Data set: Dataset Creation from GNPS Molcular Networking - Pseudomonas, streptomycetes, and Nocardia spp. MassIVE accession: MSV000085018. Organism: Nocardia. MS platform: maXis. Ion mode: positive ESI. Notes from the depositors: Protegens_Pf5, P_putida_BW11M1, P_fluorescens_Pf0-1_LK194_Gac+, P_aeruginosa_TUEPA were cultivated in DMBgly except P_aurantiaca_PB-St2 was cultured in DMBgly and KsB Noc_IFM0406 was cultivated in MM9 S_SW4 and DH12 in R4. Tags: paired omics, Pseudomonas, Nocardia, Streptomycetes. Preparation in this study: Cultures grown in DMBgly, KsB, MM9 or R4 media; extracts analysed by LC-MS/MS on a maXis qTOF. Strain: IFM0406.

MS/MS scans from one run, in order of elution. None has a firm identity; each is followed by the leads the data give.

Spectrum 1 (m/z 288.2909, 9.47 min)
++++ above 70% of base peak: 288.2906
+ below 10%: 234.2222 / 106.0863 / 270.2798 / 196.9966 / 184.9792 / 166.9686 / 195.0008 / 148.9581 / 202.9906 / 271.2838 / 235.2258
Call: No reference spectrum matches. Formula: undetermined. Precursor loses H2O to 270.2798. Fragments with one fitting formula: 106.0863 C4H12NO2+.

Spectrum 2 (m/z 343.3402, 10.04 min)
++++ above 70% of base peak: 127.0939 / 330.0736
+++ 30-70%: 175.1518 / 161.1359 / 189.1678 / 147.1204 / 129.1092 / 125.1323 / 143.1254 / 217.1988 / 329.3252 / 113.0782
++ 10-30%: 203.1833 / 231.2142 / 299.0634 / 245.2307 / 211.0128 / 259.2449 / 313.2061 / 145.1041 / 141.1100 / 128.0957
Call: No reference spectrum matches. Formula: undetermined. Fragments with one fitting formula: 125.1323 C9H17+.

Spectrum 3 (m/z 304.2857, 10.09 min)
++++ above 70% of base peak: 122.0814 [C4H12NO3+] / 304.2855 [precursor]
++ 10-30%: 256.2643 [C16H34NO+ (loss of CH4O2)] / 118.0865 [C5H12NO2+]
+ below 10%: 123.0844
Call: Tentatively N,N-bis(2-hydroxyethyl)tridecan-1-amine oxide, CCCCCCCCCCCCC[N+]([O-])(CCO)CCO or a related isomer (C17H37NO3, [M+H]+).
Candidates for C17H37NO3 [M+H]+, with the chance of each: 0.67 N,N-bis(2-hydroxyethyl)tridecan-1-amine oxide, CCCCCCCCCCCCC[N+]([O-])(CCO)CCO | 0.33 not listed

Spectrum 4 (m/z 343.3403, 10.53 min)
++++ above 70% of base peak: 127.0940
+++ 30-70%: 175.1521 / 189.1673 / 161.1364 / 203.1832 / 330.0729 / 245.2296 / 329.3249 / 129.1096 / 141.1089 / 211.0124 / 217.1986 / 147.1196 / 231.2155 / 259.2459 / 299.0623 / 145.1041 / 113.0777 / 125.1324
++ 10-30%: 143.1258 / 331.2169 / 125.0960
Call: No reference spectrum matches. Formula: undetermined. Fragments with one fitting formula: 125.1324 C9H17+.

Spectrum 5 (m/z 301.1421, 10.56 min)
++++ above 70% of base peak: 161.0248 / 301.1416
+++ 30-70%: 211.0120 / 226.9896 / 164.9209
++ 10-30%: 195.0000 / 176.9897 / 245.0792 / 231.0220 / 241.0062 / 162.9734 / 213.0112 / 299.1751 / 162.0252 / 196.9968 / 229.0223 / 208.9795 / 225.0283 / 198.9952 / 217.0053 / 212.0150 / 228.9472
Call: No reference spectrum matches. Formula: undetermined. Precursor loses C4H8 to 245.0792.

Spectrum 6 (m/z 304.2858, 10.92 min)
++++ above 70% of base peak: 256.2643 [C16H34NO+ (loss of CH4O2)] / 304.2856 [precursor]
++ 10-30%: 257.2677
+ below 10%: 122.0814 [C4H12NO3+] / 247.1228 / 286.2748 [C17H36NO2+ (loss of H2O)]
Call: Tentatively N,N-bis(2-hydroxyethyl)tridecan-1-amine oxide, CCCCCCCCCCCCC[N+]([O-])(CCO)CCO or a related isomer (C17H37NO3, [M+H]+).
Candidates for C17H37NO3 [M+H]+, with the chance of each: 0.68 N,N-bis(2-hydroxyethyl)tridecan-1-amine oxide, CCCCCCCCCCCCC[N+]([O-])(CCO)CCO | 0.32 not listed

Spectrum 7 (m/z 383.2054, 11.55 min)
++++ above 70% of base peak: 383.2053 [precursor]
++ 10-30%: 327.1431 [C14H24NaO7+ (loss of C4H8)] / 267.1210 [C12H20NaO5+] / 281.1364 [C13H22NaO5+] / 192.1393
+ below 10%: 328.1455 / 207.0632 [C9H12NaO4+] / 380.3339 / 271.0804 [C10H16NaO7+] / 164.1073 / 290.2119 / 193.1431 / 268.1237 / 381.2275 / 225.0744 [C9H14NaO5+] / 381.3347 / 253.0703 [C10H14NaO6+] / 282.1402 / 181.0833 [C8H14NaO3+] / 381.2620 / 364.2859 / 355.0725
Call: Tentatively Tributyl citrate, CCCCOC(=O)CC(O)(CC(=O)OCCCC)C(=O)OCCCC or a related isomer (C18H32O7, [M+Na]+).
Candidates for C18H32O7 [M+Na]+, with the chance of each: 0.47 Tributyl citrate, CCCCOC(=O)CC(O)(CC(=O)OCCCC)C(=O)OCCCC | 0.53 not listed

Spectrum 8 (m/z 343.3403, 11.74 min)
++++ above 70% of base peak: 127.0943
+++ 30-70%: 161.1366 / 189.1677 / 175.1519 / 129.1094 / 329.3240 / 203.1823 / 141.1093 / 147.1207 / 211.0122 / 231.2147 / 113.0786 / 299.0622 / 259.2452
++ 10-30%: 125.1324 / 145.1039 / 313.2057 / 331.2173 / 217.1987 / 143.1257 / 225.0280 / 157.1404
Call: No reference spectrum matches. Formula: undetermined. Fragments with one fitting formula: 125.1324 C9H17+.

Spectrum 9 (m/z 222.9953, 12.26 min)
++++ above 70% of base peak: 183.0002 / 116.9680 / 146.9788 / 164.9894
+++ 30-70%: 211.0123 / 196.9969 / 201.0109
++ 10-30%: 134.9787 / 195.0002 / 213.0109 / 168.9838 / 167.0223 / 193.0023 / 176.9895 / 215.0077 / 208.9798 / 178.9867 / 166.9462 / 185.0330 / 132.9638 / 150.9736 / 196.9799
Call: Probably not a sample metabolite as such: calcium adduct ion, CaC5H11O5S+.

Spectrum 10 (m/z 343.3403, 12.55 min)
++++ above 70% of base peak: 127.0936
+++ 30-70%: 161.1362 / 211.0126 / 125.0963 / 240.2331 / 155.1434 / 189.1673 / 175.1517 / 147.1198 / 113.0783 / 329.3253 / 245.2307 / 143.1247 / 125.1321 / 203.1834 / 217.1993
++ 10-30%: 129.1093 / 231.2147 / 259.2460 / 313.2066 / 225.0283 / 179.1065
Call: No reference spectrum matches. Formula: undetermined. Fragments with one fitting formula: 125.1321 C9H17+.

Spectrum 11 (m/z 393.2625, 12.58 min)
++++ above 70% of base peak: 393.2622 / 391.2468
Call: Tentative composition C21H38NaO5+.

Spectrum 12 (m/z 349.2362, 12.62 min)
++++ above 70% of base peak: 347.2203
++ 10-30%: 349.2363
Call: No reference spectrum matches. Ranked ion formulas (unconfirmed): C21H33O4+ (40% of fragment height). Top candidate: [M+H]+ of C21H32O4.

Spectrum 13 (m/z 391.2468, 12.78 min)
++++ above 70% of base peak: 391.2466 [precursor]
+ below 10%: 127.0393 [C6H7O3+] / 127.1121 [C8H15O+] / 317.2092
Call: Tentative composition C23H35O5+.

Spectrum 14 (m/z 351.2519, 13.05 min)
++++ above 70% of base peak: 351.2512 [precursor]
+++ 30-70%: 261.2225 [C18H29O+ (loss of C3H6O3)] / 349.2357 / 149.1327 [C11H17+] / 135.1171 [C10H15+]
++ 10-30%: 243.2114 [C18H27+] / 121.1014 [C9H13+] / 318.2074 / 173.1331 [C13H17+] / 163.1487 [C12H19+] / 159.1172 [C12H15+] / 131.0858 [C10H11+] / 147.1171 [C11H15+] / 161.1328 [C12H17+] / 145.1016 [C11H13+] / 187.1485 [C14H19+] / 133.1013 [C10H13+] / 119.0854 [C9H11+]
+ below 10%: 262.2256 / 123.1169 [C9H15+] / 233.2270 [C17H29+] / 319.3111
Call: A weak lead: FA 20:4;O2 methyl ester, C21H34O4, [M+H]+.

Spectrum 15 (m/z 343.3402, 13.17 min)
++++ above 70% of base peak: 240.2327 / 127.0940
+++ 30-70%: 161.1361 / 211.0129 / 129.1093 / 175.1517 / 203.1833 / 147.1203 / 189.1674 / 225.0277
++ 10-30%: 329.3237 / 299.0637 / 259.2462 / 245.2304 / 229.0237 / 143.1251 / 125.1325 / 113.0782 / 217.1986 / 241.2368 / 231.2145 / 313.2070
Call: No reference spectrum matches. Formula: undetermined. Fragments with one fitting formula: 125.1325 C9H17+.

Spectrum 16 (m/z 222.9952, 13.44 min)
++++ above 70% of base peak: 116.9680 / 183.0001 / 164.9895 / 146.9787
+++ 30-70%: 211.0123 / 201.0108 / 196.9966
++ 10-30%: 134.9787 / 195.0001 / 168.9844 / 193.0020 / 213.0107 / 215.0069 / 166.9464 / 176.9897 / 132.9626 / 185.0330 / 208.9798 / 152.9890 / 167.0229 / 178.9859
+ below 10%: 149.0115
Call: Probably not a sample metabolite as such: calcium adduct ion, CaC5H11O5S+.

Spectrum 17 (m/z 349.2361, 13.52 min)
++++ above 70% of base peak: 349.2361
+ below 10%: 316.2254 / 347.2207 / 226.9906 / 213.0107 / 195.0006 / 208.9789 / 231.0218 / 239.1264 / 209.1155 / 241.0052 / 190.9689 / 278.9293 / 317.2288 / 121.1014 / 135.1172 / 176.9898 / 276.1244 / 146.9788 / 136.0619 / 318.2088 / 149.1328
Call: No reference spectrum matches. Formula: undetermined. Fragments with one fitting formula: 149.1328 C11H17+, 135.1172 C10H15+, 121.1014 C9H13+.

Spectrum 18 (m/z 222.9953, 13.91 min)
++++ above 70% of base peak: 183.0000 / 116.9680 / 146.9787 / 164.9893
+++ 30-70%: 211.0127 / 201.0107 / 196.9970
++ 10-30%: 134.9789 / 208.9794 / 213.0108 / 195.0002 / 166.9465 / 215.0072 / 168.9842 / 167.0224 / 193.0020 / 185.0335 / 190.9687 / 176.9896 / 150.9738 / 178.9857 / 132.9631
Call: Probably not a sample metabolite as such: calcium adduct ion, CaC5H11O5S+.

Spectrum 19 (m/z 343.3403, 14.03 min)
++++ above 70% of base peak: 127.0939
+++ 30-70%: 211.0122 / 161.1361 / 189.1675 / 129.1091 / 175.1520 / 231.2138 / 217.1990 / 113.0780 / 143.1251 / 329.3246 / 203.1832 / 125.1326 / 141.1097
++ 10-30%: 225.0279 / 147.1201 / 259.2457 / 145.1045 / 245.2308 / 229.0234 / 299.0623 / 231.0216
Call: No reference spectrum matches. Formula: undetermined. Fragments with one fitting formula: 125.1326 C9H17+.

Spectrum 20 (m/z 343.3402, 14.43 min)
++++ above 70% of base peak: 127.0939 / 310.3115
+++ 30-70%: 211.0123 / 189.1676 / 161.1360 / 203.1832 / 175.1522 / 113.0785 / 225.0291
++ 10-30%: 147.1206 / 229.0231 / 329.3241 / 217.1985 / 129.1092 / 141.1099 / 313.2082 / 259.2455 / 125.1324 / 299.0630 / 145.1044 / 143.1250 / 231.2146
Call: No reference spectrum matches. Formula: undetermined. Fragments with one fitting formula: 125.1324 C9H17+.

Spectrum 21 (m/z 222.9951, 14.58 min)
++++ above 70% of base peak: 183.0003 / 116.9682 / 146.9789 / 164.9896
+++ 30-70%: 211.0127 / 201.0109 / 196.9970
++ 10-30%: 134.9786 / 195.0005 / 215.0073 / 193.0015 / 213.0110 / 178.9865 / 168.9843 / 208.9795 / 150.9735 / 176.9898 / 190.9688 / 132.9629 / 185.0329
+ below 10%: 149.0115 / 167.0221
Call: Probably not a sample metabolite as such: calcium adduct ion, CaC5H11O5S+.

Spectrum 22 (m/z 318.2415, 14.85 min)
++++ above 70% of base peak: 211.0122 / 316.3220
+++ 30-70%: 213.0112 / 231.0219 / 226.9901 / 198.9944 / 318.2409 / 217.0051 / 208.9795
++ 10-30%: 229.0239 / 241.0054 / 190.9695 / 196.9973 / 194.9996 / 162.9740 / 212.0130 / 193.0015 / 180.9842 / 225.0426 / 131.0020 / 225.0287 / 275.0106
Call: Tentative composition C20H32NO2+. Some main peaks are unassigned, so the spectrum may be mixed.
